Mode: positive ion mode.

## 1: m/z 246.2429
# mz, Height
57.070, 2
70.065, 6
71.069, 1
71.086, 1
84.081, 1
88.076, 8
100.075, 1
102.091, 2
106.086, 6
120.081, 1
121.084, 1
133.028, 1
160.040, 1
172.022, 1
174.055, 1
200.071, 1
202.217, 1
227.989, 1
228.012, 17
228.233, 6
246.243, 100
Ion C14H32NO2+, likely [M+H]+ of C14H31NO2; structure open. Retention time: 259 s.
Ranked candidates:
- 2-[decyl(2-hydroxyethyl)amino]ethanol, CCCCCCCCCCN(CCO)CCO as [M+H]+: 0.29
- Myristic acid, CCCCCCCCCCCCCC(=O)O as [M+NH4]+: 0.25
- none of these: 0.46
Peaks:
- 57.070 C4H9+ (C10H23NO2 lost)
- 70.065 C4H8N+ (C10H24O2 lost)
- 71.086 C5H11+ (C9H21NO2 lost)
- 84.081 C5H10N+ (C9H22O2 lost)
- 88.076 C4H10NO+ (C10H22O lost)
- 102.091 C5H12NO+ (C9H20O lost)
- 106.086 C4H12NO2+ (C10H20 lost)
- 202.217 C12H28NO+ (C2H4O lost)
- 228.233 C14H30NO+ (H2O lost)
- 246.243 C14H32NO2+ (precursor)

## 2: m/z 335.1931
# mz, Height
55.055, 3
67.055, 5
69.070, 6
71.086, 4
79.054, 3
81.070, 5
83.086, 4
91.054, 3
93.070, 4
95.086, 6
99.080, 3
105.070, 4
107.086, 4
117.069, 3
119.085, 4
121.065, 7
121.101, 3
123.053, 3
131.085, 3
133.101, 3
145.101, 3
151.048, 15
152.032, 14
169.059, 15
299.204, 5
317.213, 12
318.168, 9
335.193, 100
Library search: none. No confident formula. Fragments with one fitting formula: 131.085 C10H11+, 121.101 C9H13+, 121.065 C8H9O+, 119.085 C9H11+, 107.086 C8H11+, 105.070 C8H9+, 99.080 C6H11O+, 95.086 C7H11+, 93.070 C7H9+, 91.054 C7H7+, 83.086 C6H11+, 81.070 C6H9+, 79.054 C6H7+, 71.086 C5H11+, 69.070 C5H9+, 67.055 C5H7+, 55.055 C4H7+. Often a marker: 91.054 (benzyl or tropylium); isomers are possible. Retention time: 275 s.

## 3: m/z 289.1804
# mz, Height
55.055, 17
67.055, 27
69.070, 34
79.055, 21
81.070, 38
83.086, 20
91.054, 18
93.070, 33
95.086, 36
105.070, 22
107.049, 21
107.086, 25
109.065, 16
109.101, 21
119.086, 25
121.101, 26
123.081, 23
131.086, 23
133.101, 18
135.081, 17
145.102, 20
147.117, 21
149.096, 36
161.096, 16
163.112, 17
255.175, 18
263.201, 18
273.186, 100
The ion is C18H25O3+. Retention time: 301 s.
Peaks:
- 55.055 C4H7+
- 67.055 C5H7+
- 69.070 C5H9+
- 79.055 C6H7+
- 81.070 C6H9+
- 83.086 C6H11+
- 91.054 C7H7+ (C11H18O3 lost)
- 93.070 C7H9+ (C11H16O3 lost)
- 95.086 C7H11+ (C11H14O3 lost)
- 105.070 C8H9+ (C10H16O3 lost)
- 107.049 C7H7O+ (C11H18O2 lost)
- 107.086 C8H11+ (C10H14O3 lost)
- 109.065 C7H9O+ (C11H16O2 lost)
- 109.101 C8H13+ (C10H12O3 lost)
- 119.086 C9H11+ (C9H14O3 lost)
- 121.101 C9H13+ (C9H12O3 lost)
- 123.081 C8H11O+ (C10H14O2 lost)
- 131.086 C10H11+ (C8H14O3 lost)
- 133.101 C10H13+ (C8H12O3 lost)
- 135.081 C9H11O+ (C9H14O2 lost)
- 145.102 C11H13+ (C7H12O3 lost)
- 147.117 C11H15+ (C7H10O3 lost)
- 149.096 C10H13O+ (C8H12O2 lost)
- 161.096 C11H13O+ (C7H12O2 lost)
- 163.112 C11H15O+ (C7H10O2 lost)

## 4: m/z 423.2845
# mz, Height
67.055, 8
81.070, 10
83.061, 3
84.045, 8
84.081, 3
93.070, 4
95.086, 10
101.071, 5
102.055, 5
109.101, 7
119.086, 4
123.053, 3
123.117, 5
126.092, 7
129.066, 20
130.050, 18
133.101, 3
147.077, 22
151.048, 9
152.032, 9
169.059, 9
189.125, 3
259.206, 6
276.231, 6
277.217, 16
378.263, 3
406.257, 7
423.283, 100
Tentative composition C21H40N2NaO5+. Another ion of the same compound would help confirm this. Retention time: 311 s.
Peaks:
- 67.055 C5H7+
- 81.070 C6H9+
- 83.061 C4H7N2+
- 84.045 C4H6NO+
- 84.081 C5H10N+
- 93.070 C7H9+
- 95.086 C7H11+
- 101.071 C4H9N2O+
- 102.055 C4H8NO2+
- 109.101 C8H13+
- 119.086 C9H11+
- 123.053 C4H8N2NaO+
- 123.117 C9H15+
- 126.092 C7H12NO+
- 129.066 C5H9N2O2+
- 130.050 C5H8NO3+
- 133.101 C10H13+
- 147.077 C5H11N2O3+
- 151.048 C5H8N2NaO2+
- 152.032 C5H7NNaO3+
- 169.059 C5H10N2NaO3+
- 189.125 C11H18NaO+
- 259.206 C18H27O+ (C3H13N2NaO4 lost)
- 276.231 C16H31NNaO+ (C5H9NO4 lost)
- 277.217 C18H29O2+ (C3H11N2NaO3 lost)
- 378.263 C20H37NNaO4+ (CH3NO lost)
- 406.257 C21H37NNaO5+ (NH3 lost)
- 423.283 C21H40N2NaO5+ (precursor)

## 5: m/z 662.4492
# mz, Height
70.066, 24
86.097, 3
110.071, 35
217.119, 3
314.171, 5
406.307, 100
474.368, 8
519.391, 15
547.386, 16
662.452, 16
Tentative composition C35H60N5O7+. Retention time: 267 s.
Peaks:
- 70.066 C4H8N+
- 110.071 C5H8N3+
- 314.171 C14H24N3O5+
- 406.307 C23H40N3O3+
- 519.391 C29H51N4O4+ (C6H9NO3 lost)
- 547.386 C30H51N4O5+ (C5H9NO2 lost)
- 662.452 C35H60N5O7+ (precursor)

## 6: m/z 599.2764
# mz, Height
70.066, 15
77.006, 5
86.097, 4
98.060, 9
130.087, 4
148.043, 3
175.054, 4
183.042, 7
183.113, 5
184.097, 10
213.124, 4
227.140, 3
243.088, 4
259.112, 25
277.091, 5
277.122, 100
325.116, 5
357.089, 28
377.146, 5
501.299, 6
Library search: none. Formula candidates: C25H48N2O10PS+ 0.32. Fragments with one fitting formula: 98.060 C5H8NO+, 70.066 C4H8N+. Often a marker: 70.066 (proline immonium); isomers are possible. Retention time: 285 s.

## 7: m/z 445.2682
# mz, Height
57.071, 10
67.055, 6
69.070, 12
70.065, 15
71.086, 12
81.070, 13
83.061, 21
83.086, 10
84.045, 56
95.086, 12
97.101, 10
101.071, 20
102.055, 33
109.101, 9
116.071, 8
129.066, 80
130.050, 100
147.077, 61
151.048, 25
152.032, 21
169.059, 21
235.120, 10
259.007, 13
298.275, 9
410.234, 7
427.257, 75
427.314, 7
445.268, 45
Ion C23H38N2NaO5+, likely [M+Na]+ of C23H38N2O5; structure open. Class: Carboxylic acids and derivatives. This scan alone may not settle the call. Retention time: 301 s.
Peaks:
- 57.071 C4H9+
- 67.055 C5H7+
- 69.070 C5H9+
- 70.065 C4H8N+
- 71.086 C5H11+
- 81.070 C6H9+
- 83.061 C4H7N2+
- 83.086 C6H11+
- 84.045 C4H6NO+
- 95.086 C7H11+
- 97.101 C7H13+
- 101.071 C4H9N2O+
- 102.055 C4H8NO2+
- 109.101 C8H13+
- 116.071 C5H10NO2+
- 129.066 C5H9N2O2+
- 130.050 C5H8NO3+
- 147.077 C5H11N2O3+
- 151.048 C5H8N2NaO2+
- 152.032 C5H7NNaO3+
- 169.059 C5H10N2NaO3+
- 298.275 C18H36NO2+ (C5H2NNaO3 lost)
- 427.257 C23H36N2NaO4+ (H2O lost)
- 445.268 C23H38N2NaO5+ (precursor)

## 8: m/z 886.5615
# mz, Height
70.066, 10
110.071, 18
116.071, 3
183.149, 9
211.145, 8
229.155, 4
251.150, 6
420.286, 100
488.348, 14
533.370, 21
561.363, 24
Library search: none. No confident formula. Fragments with one fitting formula: 110.071 C5H8N3+, 70.066 C4H8N+. Often a marker: 110.071 (histidine immonium); isomers are possible. Retention time: 273 s.

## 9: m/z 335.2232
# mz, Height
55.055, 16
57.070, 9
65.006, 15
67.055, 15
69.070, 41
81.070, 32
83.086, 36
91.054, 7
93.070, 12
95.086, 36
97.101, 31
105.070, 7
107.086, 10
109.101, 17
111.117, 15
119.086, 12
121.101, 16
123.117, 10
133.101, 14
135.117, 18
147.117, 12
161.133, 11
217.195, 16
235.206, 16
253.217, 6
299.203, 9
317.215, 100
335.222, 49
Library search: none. No confident formula. Fragments with one fitting formula: 161.133 C12H17+, 147.117 C11H15+, 135.117 C10H15+, 133.101 C10H13+, 123.117 C9H15+, 121.101 C9H13+, 119.086 C9H11+, 111.117 C8H15+, 109.101 C8H13+, 107.086 C8H11+, 105.070 C8H9+, 97.101 C7H13+, 95.086 C7H11+, 93.070 C7H9+, 91.054 C7H7+, 83.086 C6H11+, 81.070 C6H9+, 69.070 C5H9+, 67.055 C5H7+, 57.070 C4H9+, 55.055 C4H7+. Retention time: 284 s.

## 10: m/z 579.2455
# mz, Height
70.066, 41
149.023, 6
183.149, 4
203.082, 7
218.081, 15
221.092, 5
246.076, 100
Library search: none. Formula candidates: C30H35N4O8+ 0.16. Fragments with one fitting formula: 70.066 C4H8N+. Often a marker: 70.066 (proline immonium); isomers are possible. Retention time: 260 s.

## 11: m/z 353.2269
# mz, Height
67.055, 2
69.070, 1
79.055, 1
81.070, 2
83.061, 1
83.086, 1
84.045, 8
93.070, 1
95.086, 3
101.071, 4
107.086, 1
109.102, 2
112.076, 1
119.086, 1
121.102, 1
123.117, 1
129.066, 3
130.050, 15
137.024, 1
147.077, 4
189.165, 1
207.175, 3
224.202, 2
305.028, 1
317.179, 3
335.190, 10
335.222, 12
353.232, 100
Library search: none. No confident formula. Fragments with one fitting formula: 147.077 C5H11N2O3+, 130.050 C5H8NO3+, 129.066 C5H9N2O2+, 123.117 C9H15+, 121.102 C9H13+, 119.086 C9H11+, 112.076 C6H10NO+, 109.102 C8H13+, 107.086 C8H11+, 101.071 C4H9N2O+, 95.086 C7H11+, 93.070 C7H9+, 84.045 C4H6NO+, 83.086 C6H11+, 83.061 C4H7N2+, 81.070 C6H9+, 79.055 C6H7+, 69.070 C5H9+, 67.055 C5H7+. Often a marker: 84.045 (glutamate or glutamine fragment); isomers are possible. Retention time: 310 s.

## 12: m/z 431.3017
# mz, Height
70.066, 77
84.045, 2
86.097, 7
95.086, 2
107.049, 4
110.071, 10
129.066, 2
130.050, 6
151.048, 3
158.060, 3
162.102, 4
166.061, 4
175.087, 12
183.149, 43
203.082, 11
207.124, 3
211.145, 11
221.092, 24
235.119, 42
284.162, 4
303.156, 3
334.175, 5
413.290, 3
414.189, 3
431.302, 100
Tentative composition C24H39N4O3+. Retention time: 278 s.
Peaks:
- 70.066 C4H8N+
- 86.097 C5H12N+
- 107.049 C7H7O+
- 110.071 C5H8N3+
- 130.050 C5H8NO3+
- 162.102 C9H12N3+
- 166.061 C7H8N3O2+
- 175.087 C10H11N2O+
- 183.149 C10H19N2O+
- 203.082 C11H11N2O2+
- 211.145 C11H19N2O2+
- 221.092 C11H13N2O3+
- 235.119 C11H15N4O2+ (C13H24O lost)
- 431.302 C24H39N4O3+ (precursor)

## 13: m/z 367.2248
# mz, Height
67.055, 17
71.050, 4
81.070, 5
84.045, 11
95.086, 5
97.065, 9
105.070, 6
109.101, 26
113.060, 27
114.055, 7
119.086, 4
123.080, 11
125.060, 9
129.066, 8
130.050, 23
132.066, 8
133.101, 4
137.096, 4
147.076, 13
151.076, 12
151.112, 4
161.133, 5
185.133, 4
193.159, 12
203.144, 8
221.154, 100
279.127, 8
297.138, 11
Tentative composition C22H32NaO3+. Retention time: 283 s.
Ranked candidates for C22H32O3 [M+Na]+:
- Testosterone propionate, CCC(=O)OC1CCC2C3CCC4=CC(=O)CCC4(C)C3CCC12C: 0.10
- Medrysone, CC(=O)C1CCC2C3CC(C)C4=CC(=O)CCC4(C)C3C(O)CC12C: 0.07
- none of these: 0.83
Peaks:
- 67.055 C5H7+
- 71.050 C4H7O+
- 81.070 C6H9+
- 95.086 C7H11+
- 97.065 C6H9O+
- 105.070 C8H9+
- 109.101 C8H13+
- 113.060 C6H9O2+
- 119.086 C9H11+
- 123.080 C8H11O+
- 125.060 C7H9O2+
- 133.101 C10H13+
- 151.076 C9H11O2+
- 161.133 C12H17+
- 193.159 C13H21O+ (C9H11NaO2 lost)
- 203.144 C14H19O+ (C8H13NaO2 lost)
- 221.154 C14H21O2+ (C8H11NaO lost)

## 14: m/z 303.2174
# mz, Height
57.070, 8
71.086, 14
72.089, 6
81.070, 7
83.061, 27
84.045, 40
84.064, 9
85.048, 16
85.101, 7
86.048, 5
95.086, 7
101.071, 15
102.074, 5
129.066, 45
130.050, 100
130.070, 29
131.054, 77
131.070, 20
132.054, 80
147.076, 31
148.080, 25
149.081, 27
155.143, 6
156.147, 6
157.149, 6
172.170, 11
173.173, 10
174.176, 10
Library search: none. No confident formula. Fragments with one fitting formula: 172.170 C10H22NO+, 155.143 C10H19O+, 149.081 C6H13O4+, 101.071 C4H9N2O+, 95.086 C7H11+, 85.101 C6H13+, 84.045 C4H6NO+, 83.061 C4H7N2+, 81.070 C6H9+, 71.086 C5H11+, 57.070 C4H9+. Often a marker: 84.045 (glutamate or glutamine fragment); isomers are possible. Retention time: 272 s.

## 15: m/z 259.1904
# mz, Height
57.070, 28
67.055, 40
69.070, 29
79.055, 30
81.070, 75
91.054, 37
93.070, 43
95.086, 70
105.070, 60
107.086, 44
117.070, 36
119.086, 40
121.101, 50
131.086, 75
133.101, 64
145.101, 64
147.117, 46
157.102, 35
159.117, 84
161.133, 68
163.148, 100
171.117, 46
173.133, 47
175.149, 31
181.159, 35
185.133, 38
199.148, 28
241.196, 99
Tentative composition C14H27O4+. Retention time: 293 s.
Peaks:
- 57.070 C4H9+
- 67.055 C5H7+ (C9H20O4 lost)
- 69.070 C5H9+ (C9H18O4 lost)
- 79.055 C6H7+ (C8H20O4 lost)
- 81.070 C6H9+ (C8H18O4 lost)
- 91.054 C7H7+ (C7H20O4 lost)
- 93.070 C7H9+ (C7H18O4 lost)
- 95.086 C7H11+ (C7H16O4 lost)
- 105.070 C8H9+ (C6H18O4 lost)
- 107.086 C8H11+ (C6H16O4 lost)
- 117.070 C9H9+ (C5H18O4 lost)
- 119.086 C9H11+ (C5H16O4 lost)
- 121.101 C9H13+ (C5H14O4 lost)
- 131.086 C10H11+ (C4H16O4 lost)
- 133.101 C10H13+ (C4H14O4 lost)
- 145.101 C11H13+ (C3H14O4 lost)
- 147.117 C11H15+ (C3H12O4 lost)
- 157.102 C12H13+ (C2H14O4 lost)
- 159.117 C12H15+ (C2H12O4 lost)
- 161.133 C12H17+ (C2H10O4 lost)
- 163.148 C12H19+ (C2H8O4 lost)
- 171.117 C13H15+ (CH12O4 lost)
- 173.133 C13H17+ (CH10O4 lost)
- 175.149 C13H19+ (CH8O4 lost)
- 181.159 C12H21O+ (C2H6O3 lost)

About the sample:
Organism listed for the study: Bacteria
Acquired on: Q Exactive
Study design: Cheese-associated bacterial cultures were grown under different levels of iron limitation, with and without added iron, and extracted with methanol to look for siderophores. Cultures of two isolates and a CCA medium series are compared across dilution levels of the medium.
Strain: JB182
Treatment: iron added
Title: Cheese culture extracts 20190516
